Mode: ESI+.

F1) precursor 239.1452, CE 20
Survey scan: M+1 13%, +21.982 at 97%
**50-100%** 45.0330 [C2H5O+ loss of C8H18O5]
**20-50%** 197.0234	95.0851 [C7H11+ loss of C3H12O6]	43.0164 [C2H3O+ loss of C8H20O5]
**5-20%** 89.9386	56.9645
**0-5%** 94.0965
Annotation?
Ion C10H23O6+, likely [M+H]+ of C10H22O6; structure open. Likely class: Organooxygen compounds. A better scan would help confirm this. (p = 0.90). It comes off at 28.0 min.
Possible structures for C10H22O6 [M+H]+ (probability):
pentaethylene glycol, OCCOCCOCCOCCOCCO, p=0.26
not listed, p=0.74

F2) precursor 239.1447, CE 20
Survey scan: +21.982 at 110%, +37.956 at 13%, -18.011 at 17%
**50-100%** 45.0322 [C2H5O+ loss of C8H18O5]
**20-50%** 218.9905	155.0060
**5-20%** 226.0303	222.1951	217.1263	68.9202
Best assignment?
Ion C10H23O6+, likely [M+H]+ of C10H22O6; structure open. Likely class: Organooxygen compounds. A better scan would help confirm this. (p = 0.90). It comes off at 28.0 min.
Possible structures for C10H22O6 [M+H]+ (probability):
pentaethylene glycol, OCCOCCOCCOCCOCCO, p=0.26
not listed, p=0.74

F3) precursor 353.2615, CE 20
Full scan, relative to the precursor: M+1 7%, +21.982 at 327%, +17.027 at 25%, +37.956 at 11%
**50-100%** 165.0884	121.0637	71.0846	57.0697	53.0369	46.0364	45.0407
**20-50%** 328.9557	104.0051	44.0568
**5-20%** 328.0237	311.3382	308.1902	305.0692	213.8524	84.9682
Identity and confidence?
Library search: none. No confident formula. Fragments with one fitting formula: 71.0846 C5H11+, 57.0697 C4H9+. It comes off at 28.0 min.

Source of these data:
Species: Homo sapiens
Mass spectrometer: Bruker TIMS tof MS
Study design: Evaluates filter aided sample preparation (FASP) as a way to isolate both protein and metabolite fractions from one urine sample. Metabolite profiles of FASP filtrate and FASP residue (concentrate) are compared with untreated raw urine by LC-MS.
Extract: FASP filtrate
Material: urine
Run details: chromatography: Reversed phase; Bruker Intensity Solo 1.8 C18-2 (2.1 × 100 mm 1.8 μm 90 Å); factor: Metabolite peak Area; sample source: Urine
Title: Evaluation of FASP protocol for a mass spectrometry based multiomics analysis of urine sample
